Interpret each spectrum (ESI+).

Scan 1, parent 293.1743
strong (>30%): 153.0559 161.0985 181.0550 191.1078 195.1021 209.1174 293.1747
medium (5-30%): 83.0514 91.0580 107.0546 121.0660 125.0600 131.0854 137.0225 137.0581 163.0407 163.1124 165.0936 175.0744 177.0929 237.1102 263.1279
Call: Likely formula C17H24O4 ([M+H]+, ion C17H25O4+). RT 7.1 min.

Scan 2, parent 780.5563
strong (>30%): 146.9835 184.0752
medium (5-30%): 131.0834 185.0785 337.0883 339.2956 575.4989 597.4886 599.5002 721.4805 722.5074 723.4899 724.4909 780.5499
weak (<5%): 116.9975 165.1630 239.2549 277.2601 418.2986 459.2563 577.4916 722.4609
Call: Likely the lipid PC 36:5 (C44H78NO8P, [M+H]+). RT 11.2 min.
Peaks:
  m/z 780.5499 C44H79NO8P+ precursor
  m/z 723.4899 C41H72O8P+ loss of C3H7N
  m/z 722.5074 C41H73NO7P+ loss of C3H6O
  m/z 721.4805 C41H70O8P+ loss of C3H9N
  m/z 599.5002 C39H67O4+
  m/z 577.4916 C33H70O5P+
  m/z 575.4989 C37H67O4+
  m/z 184.0752 C12H10NO+
  m/z 146.9835 C4H4O4P+

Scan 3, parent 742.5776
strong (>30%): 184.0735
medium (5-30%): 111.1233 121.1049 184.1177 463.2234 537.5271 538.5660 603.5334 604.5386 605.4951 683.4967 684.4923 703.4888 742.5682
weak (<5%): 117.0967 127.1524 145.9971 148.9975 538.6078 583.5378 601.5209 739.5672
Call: Tentatively the lipid PC O-34:3 (C42H80NO7P, [M+H]+). A better scan would help confirm this. RT 12.5 min.
Peaks:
  m/z 742.5682 C42H81NO7P+ precursor
  m/z 684.4923 C38H71NO7P+ loss of C4H10
  m/z 683.4967 C39H72O7P+ loss of C3H9N
  m/z 605.4951 C41H65O3+
  m/z 604.5386 C35H75NO4P+
  m/z 603.5334 C39H71O4+
  m/z 601.5209 C39H69O4+
  m/z 184.0735 C5H15NO4P+

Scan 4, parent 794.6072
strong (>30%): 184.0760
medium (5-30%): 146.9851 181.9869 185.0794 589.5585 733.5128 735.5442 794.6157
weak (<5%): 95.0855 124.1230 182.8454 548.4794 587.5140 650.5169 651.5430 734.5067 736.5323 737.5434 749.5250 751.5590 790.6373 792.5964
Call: Tentative composition C46H85NO7P+. RT 11.0 min.
Peaks:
  m/z 751.5590 C44H80O7P+ loss of C2H5N
  m/z 737.5434 C43H78O7P+ loss of C3H7N
  m/z 651.5430 C40H76O4P+
  m/z 548.4794 C31H67NO4P+
  m/z 184.0760 C12H10NO+
  m/z 146.9851 C4H4O4P+
  m/z 95.0855 C7H11+

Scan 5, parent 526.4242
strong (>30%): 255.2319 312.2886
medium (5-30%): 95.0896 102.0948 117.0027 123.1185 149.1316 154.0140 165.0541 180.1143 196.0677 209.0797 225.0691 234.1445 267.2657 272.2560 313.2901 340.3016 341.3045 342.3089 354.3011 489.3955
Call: Tentative composition C34H56NO3+. RT 7.9 min.
Peaks:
  m/z 354.3011 C21H40NO3+
  m/z 341.3045 C21H41O3+
  m/z 340.3016 C24H38N+
  m/z 312.2886 C19H38NO2+
  m/z 272.2560 C16H34NO2+
  m/z 267.2657 C18H35O+
  m/z 255.2319 C16H31O2+
  m/z 165.0541 C9H9O3+
  m/z 149.1316 C11H17+
Candidates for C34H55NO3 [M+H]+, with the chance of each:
  CCCCN(C)C(=O)CCCCCCCCCCC1Cc2cc(O)ccc2C2CCC3(C)C(O)CCC3C12 25%
  none of these 75%

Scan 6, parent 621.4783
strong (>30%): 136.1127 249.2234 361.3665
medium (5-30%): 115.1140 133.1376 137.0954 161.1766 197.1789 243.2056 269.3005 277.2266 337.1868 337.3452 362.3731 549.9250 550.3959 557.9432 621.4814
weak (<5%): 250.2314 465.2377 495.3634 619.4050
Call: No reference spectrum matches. No formula scored well. Low-mass fragments fit 161.1766 C7H21N4+, 136.1127 C9H14N+. RT 6.2 min.

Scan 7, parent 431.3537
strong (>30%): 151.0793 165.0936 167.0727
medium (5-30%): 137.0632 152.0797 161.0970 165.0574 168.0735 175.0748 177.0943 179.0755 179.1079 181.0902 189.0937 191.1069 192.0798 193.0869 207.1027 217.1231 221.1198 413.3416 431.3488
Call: Tentative composition C28H47O3+. A better scan would help confirm this. Much of the strong signal is not assigned to this ion. RT 11.0 min.

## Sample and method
Sample origin: Homo sapiens
Instrument: maXis
Method: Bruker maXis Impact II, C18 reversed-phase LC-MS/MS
Material: sputum
Clinical group: cystic fibrosis
Extract: ethyl acetate and methanol
Title: Longitudinal CF Sputum Samples
Keywords: Cystic Fibrosis
